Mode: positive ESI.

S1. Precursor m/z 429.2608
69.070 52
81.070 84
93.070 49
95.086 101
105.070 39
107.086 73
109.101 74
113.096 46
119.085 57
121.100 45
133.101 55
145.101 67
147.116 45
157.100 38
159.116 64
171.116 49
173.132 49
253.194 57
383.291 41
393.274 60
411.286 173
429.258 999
Small ions: 173.132 C13H17+, 171.116 C13H15+, 159.116 C12H15+, 147.116 C11H15+, 145.101 C11H13+, 133.101 C10H13+, 121.100 C9H13+, 119.085 C9H11+, 109.101 C8H13+, 107.086 C8H11+, 105.070 C8H9+, 95.086 C7H11+, 93.070 C7H9+, 81.070 C6H9+, 69.070 C5H9+. No confident formula. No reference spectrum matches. Retention time: 5.0 min.

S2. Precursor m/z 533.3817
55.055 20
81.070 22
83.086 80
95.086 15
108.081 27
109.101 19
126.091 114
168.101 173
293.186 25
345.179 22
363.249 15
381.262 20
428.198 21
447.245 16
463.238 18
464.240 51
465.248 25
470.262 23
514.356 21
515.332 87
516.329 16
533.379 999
Small ions: 126.091 C7H12NO+, 109.101 C8H13+, 108.081 C7H10N+, 95.086 C7H11+, 83.086 C6H11+, 81.070 C6H9+, 55.055 C4H7+. No confident formula. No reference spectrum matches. Retention time: 5.0 min.

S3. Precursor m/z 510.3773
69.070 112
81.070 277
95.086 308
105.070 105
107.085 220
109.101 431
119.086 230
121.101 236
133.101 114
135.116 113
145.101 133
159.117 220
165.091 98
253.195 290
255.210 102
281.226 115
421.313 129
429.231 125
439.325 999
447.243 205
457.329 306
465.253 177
Ion formula C29H52NO6+; adduct and structure open. Confidence 0.94. Retention time: 5.1 min.
Peak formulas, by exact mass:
255.210 C19H27+
253.195 C19H25+
165.091 C10H13O2+
159.117 C12H15+
145.101 C11H13+
135.116 C10H15+
133.101 C10H13+
121.101 C9H13+
119.086 C9H11+
109.101 C8H13+
107.085 C8H11+
105.070 C8H9+
95.086 C7H11+
81.070 C6H9+
69.070 C5H9+

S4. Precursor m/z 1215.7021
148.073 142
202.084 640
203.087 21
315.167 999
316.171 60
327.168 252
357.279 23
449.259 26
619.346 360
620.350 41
Ion formula probably C66H96N8NaO12+. Confidence 0.88. Retention time: 5.1 min.
Peak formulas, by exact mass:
148.073 C7H11NNaO+
Candidates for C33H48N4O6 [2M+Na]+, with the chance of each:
Stercobilinogen, CCC1C(=O)NC(Cc2[nH]c(Cc3[nH]c(CC4NC(=O)C(C)C4CC)c(C)c3CCC(=O)O)c(CCC(=O)O)c2C)C1C (0.30)
not listed (0.70)

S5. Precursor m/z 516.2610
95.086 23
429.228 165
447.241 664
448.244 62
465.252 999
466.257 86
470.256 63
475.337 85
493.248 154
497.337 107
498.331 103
Candidate ion formulas, none certain: C25H42NO8S+ (65% of fragment height). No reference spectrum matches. Retention time: 5.2 min.

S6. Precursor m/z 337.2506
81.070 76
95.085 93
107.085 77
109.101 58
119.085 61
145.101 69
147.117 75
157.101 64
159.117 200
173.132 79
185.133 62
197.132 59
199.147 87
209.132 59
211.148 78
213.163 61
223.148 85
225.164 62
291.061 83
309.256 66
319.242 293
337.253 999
Ion formula probably C24H33O+. This scan alone may not settle the call. Confidence 0.63. Retention time: 5.2 min.
Peak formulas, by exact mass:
337.253 precursor
319.242 C24H31+ (H2O lost)
225.164 C17H21+
223.148 C17H19+
213.163 C16H21+
211.148 C16H19+
209.132 C16H17+
199.147 C15H19+
197.132 C15H17+
185.133 C14H17+
173.132 C13H17+
159.117 C12H15+
157.101 C12H13+
147.117 C11H15+
145.101 C11H13+
119.085 C9H11+
109.101 C8H13+
107.085 C8H11+
95.085 C7H11+
81.070 C6H9+

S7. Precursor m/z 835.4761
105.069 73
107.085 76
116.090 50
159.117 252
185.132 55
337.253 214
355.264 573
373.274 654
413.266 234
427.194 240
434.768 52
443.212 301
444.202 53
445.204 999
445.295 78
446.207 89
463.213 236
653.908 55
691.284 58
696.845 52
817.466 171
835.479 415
Precursor loses H2O to 817.466. Small ions: 159.117 C12H15+, 107.085 C8H11+, 105.069 C8H9+. No confident formula. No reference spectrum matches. Retention time: 5.2 min.

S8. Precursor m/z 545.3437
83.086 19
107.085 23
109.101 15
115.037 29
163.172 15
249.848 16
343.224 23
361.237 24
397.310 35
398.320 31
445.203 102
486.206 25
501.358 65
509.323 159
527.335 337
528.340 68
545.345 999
Ion C30H50NaO7+, likely [M+Na]+ of C30H50O7; structure open. Confidence 0.90. Retention time: 5.3 min.
Peak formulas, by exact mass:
545.345 precursor
527.335 C30H48NaO6+ (H2O lost)
397.310 C27H41O2+
361.237 C22H33O4+
343.224 C20H32NaO3+
115.037 C3H8NaO3+
109.101 C8H13+
107.085 C8H11+
83.086 C6H11+
Candidates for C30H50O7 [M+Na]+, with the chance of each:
nahuoic acid A, CC(=CC1C(C(C)=CCC(O)CC(O)C(C)C(O)C(C)C)C(C)=CC2(C)C(O)CC(O)C(C)C12)C(=O)O (0.06)
CC(=CC1C(C(C)=CCC(O)CC(O)C(C)C(O)C(C)C)C(C)=CC2(C)C(O)C(O)CC(C)C12)C(=O)O (0.04)
not listed (0.90)

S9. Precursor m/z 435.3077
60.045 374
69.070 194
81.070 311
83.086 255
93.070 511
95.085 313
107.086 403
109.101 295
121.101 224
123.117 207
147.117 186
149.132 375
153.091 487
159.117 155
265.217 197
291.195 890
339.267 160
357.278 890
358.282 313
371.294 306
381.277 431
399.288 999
Precursor loses 3 H2O to 381.277. Small ions: 159.117 C12H15+, 149.132 C11H17+, 147.117 C11H15+, 123.117 C9H15+, 121.101 C9H13+, 109.101 C8H13+, 107.086 C8H11+, 95.085 C7H11+, 93.070 C7H9+, 83.086 C6H11+, 81.070 C6H9+, 69.070 C5H9+, 60.045 C2H6NO+. No confident formula. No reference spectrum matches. Retention time: 5.3 min.

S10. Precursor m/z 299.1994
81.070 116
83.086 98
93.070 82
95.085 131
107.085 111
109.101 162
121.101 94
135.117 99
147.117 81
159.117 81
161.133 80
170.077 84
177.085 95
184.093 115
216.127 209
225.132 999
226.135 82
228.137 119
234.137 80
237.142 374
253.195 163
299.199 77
Ion formula probably C20H27O2+. This scan alone may not settle the call. Some main peaks are unassigned, so the spectrum may be mixed. Retention time: 5.4 min.

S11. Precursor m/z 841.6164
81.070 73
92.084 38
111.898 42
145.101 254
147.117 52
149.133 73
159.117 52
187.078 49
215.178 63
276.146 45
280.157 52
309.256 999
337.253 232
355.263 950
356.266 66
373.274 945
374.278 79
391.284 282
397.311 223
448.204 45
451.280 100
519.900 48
Small ions: 159.117 C12H15+, 149.133 C11H17+, 147.117 C11H15+, 145.101 C11H13+, 81.070 C6H9+. No confident formula. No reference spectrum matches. Retention time: 5.4 min.

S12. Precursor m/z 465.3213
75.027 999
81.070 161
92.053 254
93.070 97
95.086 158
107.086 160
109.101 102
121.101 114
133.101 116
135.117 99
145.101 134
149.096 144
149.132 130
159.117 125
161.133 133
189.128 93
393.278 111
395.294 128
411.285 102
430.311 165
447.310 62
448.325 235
Ion formula probably C27H45O6+. This spectrum alone may not be enough to confirm it. Retention time: 5.5 min.

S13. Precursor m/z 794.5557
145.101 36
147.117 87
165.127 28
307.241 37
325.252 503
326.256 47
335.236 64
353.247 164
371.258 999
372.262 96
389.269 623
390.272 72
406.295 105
Ion C48H76NO8+, likely [2M+NH4]+ of C24H36O4; structure open. Class: Steroids and steroid derivatives. Another ion of the same compound would help confirm this. Confidence 0.82. Retention time: 5.5 min.
Peak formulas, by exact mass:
406.295 C24H40NO4+
389.269 C24H37O4+
371.258 C24H35O3+
353.247 C24H33O2+
335.236 C24H31O+
325.252 C23H33O+
147.117 C11H15+

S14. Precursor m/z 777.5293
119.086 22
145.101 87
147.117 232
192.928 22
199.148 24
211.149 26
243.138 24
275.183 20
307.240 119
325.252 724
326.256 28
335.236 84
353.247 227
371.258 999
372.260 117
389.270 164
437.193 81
Ion formula probably C48H73O8+. Confidence 0.90. Retention time: 5.5 min.
Peak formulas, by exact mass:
389.270 C24H37O4+
371.258 C24H35O3+
353.247 C24H33O2+
335.236 C24H31O+
325.252 C23H33O+
147.117 C11H15+
145.101 C11H13+

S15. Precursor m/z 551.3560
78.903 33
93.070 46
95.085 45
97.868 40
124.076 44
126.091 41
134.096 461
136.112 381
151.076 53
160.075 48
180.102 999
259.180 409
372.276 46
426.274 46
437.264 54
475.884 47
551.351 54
Small ions: 151.076 C9H11O2+, 136.112 C9H14N+, 134.096 C9H12N+. No confident formula. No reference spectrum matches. Retention time: 5.7 min.

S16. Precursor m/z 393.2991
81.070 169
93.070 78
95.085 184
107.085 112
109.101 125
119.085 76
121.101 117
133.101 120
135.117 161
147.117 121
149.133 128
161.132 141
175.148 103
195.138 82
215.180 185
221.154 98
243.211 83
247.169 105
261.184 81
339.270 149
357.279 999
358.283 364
Tentatively Deoxycholic acid, CC(CCC(=O)O)C1CCC2C3CCC4CC(O)CCC4(C)C3CC(O)C12C or a related isomer (C24H40O4, [M+H]+). Confidence 0.70. Retention time: 5.7 min.
Peak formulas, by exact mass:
357.279 C24H37O2+ (2 H2O lost)
261.184 C17H25O2+
247.169 C16H23O2+
243.211 C18H27+
221.154 C14H21O2+
215.180 C16H23+
195.138 C12H19O2+
175.148 C13H19+
161.132 C12H17+
149.133 C11H17+
147.117 C11H15+
135.117 C10H15+
133.101 C10H13+
121.101 C9H13+
119.085 C9H11+
109.101 C8H13+
107.085 C8H11+
95.085 C7H11+
93.070 C7H9+
81.070 C6H9+
Candidates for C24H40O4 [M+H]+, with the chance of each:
Deoxycholic acid, CC(CCC(=O)O)C1CCC2C3CCC4CC(O)CCC4(C)C3CC(O)C12C (0.38)
Hyodeoxycholic acid, CC(CCC(=O)O)C1CCC2C3CC(O)C4CC(O)CCC4(C)C3CCC12C (0.11)
ChenoDeoxyCholic acid, CC(CCC(=O)O)C1CCC2C3C(O)CC4CC(O)CCC4(C)C3CCC12C (0.11)
CC(CCC(=O)O)C1CCC2C3CCC4CC(O)CCC4(C)C3C(O)CC12C (0.04)
not listed (0.36)

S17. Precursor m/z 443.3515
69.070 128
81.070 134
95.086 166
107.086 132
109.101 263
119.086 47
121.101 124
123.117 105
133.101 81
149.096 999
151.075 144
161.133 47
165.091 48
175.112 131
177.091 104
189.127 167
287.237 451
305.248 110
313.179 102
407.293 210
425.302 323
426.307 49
Ion C29H47O3+, likely [M+H]+ of C29H46O3; structure open. Confidence 0.72. Retention time: 5.8 min.
Peak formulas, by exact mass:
305.248 C20H33O2+
287.237 C20H31O+
189.127 C13H17O+
177.091 C11H13O2+
175.112 C12H15O+
165.091 C10H13O2+
161.133 C12H17+
151.075 C9H11O2+
149.096 C10H13O+
133.101 C10H13+
123.117 C9H15+
121.101 C9H13+
119.086 C9H11+
109.101 C8H13+
107.086 C8H11+
95.086 C7H11+
81.070 C6H9+
69.070 C5H9+

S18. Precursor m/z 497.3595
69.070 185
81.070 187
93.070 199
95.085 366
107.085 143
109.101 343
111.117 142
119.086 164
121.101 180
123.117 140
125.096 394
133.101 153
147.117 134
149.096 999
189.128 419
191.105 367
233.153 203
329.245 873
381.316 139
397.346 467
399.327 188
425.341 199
Small ions: 149.096 C10H13O+, 147.117 C11H15+, 133.101 C10H13+, 125.096 C8H13O+, 123.117 C9H15+, 121.101 C9H13+, 119.086 C9H11+, 111.117 C8H15+, 109.101 C8H13+, 107.085 C8H11+, 95.085 C7H11+, 93.070 C7H9+, 81.070 C6H9+, 69.070 C5H9+. Candidate ion formulas, none certain: C30H50NaO4+ (100% of fragment height). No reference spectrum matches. Retention time: 5.8 min.

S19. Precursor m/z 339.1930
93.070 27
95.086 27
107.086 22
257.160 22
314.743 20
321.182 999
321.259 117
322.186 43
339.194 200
Ion C20H28NaO3+, likely [M+Na]+ of C20H28O3; structure open. Confidence 0.88. Retention time: 5.8 min.
Peak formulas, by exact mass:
339.194 precursor
321.182 C20H26NaO2+ (H2O lost)
Candidates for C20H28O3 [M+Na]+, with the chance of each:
CC(C)(O)c1ccc2c(c1)CCC1C(C)(C(=O)O)CCCC21C (0.45)
CC(C)c1ccc2c(c1)C(O)CC1C(C)(C(=O)O)CCCC21C (0.10)
not listed (0.45)

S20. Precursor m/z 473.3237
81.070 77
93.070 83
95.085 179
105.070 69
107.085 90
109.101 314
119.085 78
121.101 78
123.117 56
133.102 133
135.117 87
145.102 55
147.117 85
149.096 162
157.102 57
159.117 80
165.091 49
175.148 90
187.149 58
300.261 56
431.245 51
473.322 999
Tentatively trihydroxycholestanoic acid, CC(CCCC(C)C1CCC2C3C(O)CC4CC(O)CCC4(C)C3CC(O)C12C)C(=O)O (C27H46O5, [M+Na]+). Class: Steroids and steroid derivatives. Another ion of the same compound would help confirm this. Confidence 0.68. Retention time: 5.8 min.
Peak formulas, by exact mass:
473.322 precursor
175.148 C13H19+
165.091 C10H13O2+
159.117 C12H15+
157.102 C12H13+
149.096 C10H13O+
147.117 C11H15+
145.102 C11H13+
135.117 C10H15+
133.102 C10H13+
123.117 C9H15+
121.101 C9H13+
119.085 C9H11+
109.101 C8H13+
107.085 C8H11+
105.070 C8H9+
95.085 C7H11+
93.070 C7H9+
81.070 C6H9+

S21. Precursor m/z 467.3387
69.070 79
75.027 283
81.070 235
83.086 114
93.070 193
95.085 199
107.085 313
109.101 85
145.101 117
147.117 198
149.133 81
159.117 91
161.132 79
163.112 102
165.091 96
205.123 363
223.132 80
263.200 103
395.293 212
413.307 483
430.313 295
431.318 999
Ion formula probably C27H48NO3S+. What was isolated is the M+1 isotope of that ion. Confidence 0.88. Retention time: 5.9 min.

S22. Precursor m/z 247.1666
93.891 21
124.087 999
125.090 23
Ion formula probably C12H19N6+. Another ion of the same compound would help confirm this. Confidence 0.61. Retention time: 5.9 min.
Peak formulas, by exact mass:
124.087 C6H10N3+

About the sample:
Species: Rattus norvegicus
Acquired on: maXis
Sample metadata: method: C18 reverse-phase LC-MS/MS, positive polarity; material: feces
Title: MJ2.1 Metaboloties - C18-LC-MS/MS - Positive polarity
Tags: MJ2.1 metabolites
Repository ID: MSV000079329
